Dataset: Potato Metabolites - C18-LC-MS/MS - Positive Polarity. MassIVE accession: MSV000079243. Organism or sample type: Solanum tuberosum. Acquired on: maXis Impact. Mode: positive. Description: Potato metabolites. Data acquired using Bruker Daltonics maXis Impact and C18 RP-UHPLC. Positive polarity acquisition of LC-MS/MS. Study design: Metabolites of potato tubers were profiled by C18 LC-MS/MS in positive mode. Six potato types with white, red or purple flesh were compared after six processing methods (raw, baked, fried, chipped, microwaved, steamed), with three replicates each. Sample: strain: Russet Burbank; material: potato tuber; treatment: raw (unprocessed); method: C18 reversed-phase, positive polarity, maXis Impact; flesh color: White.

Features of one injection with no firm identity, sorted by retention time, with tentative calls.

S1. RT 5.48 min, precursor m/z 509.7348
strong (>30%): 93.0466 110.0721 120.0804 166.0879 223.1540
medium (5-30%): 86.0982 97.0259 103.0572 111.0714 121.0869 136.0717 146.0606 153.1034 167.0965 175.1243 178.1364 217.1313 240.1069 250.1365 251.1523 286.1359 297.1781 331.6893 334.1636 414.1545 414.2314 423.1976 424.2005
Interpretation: Fragments with one fitting formula: 153.1034 C8H13N2O+, 121.0869 C5H13O3+, 120.0804 C8H10N+. Formula: undetermined. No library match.

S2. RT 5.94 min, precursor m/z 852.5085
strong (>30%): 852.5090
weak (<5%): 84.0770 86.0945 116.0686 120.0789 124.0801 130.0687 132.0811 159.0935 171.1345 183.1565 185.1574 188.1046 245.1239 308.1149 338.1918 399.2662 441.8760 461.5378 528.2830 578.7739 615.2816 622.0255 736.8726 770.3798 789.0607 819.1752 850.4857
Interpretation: Fragments with one fitting formula: 132.0811 C9H10N+. Formula: undetermined. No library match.

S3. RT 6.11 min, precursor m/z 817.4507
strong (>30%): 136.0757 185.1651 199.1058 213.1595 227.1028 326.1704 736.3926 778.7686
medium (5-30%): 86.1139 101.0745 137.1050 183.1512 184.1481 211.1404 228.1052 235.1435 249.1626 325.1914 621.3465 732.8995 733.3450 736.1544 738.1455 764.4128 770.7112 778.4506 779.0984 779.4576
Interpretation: Formula: undetermined. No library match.

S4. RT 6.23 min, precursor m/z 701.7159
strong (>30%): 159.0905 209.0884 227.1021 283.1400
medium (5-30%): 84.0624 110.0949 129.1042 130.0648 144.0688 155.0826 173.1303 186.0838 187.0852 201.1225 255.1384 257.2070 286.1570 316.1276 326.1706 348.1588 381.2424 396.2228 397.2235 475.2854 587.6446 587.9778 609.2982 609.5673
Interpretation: Fragments with one fitting formula: 130.0648 C9H8N+. Formula: undetermined. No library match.

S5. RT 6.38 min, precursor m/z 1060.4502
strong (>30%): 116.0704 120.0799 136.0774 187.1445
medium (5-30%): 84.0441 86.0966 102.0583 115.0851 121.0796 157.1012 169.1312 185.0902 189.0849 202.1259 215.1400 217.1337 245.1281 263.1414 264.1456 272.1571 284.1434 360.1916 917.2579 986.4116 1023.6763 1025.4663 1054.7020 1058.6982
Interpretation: [M+NH4]+ of C45H63N13O12S2; a weak lead is Ornipressin, NCCCC(NC(=O)C1CCCN1C(=O)C1CSSCC(N)C(=O)NC(Cc2ccc(O)cc2)C(=O)NC(Cc2ccccc2)C(=O)NC(CCC(N)=O)C(=O)NC(CC(N)=O)C(=O)N1)C(=O)NCC(N)=O or something close to it. The selected precursor is its M+1 isotope peak.

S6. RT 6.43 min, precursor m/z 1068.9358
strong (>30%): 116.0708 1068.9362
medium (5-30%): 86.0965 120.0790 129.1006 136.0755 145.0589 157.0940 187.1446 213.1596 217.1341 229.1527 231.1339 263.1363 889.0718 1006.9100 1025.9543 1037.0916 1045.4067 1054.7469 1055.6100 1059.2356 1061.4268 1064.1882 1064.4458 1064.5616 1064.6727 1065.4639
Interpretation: Fragments with one fitting formula: 116.0708 C5H10NO2+, 86.0965 C5H12N+. Formula: undetermined. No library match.

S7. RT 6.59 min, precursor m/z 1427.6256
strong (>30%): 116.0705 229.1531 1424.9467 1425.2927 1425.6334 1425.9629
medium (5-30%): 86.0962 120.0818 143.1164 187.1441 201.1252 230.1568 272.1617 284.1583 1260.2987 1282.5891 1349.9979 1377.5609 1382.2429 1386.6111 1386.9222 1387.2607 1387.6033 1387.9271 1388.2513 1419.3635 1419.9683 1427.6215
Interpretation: Fragments with one fitting formula: 120.0818 C8H10N+, 116.0705 C5H10NO2+, 86.0962 C5H12N+. Formula: undetermined. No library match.

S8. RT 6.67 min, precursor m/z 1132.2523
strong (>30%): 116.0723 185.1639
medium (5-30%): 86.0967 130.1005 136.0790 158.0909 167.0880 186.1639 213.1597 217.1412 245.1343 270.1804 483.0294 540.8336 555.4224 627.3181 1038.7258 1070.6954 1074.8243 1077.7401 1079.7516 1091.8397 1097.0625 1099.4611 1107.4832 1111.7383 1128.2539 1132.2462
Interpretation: Fragments with one fitting formula: 86.0967 C5H12N+. Formula: undetermined. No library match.

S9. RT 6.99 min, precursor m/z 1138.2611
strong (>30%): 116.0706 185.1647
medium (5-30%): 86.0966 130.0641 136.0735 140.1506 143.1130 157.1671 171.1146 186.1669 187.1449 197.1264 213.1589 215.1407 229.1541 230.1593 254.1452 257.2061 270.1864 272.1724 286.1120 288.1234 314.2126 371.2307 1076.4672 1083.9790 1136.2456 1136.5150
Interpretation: Fragments with one fitting formula: 116.0706 C5H10NO2+, 86.0966 C5H12N+. Formula: undetermined. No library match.
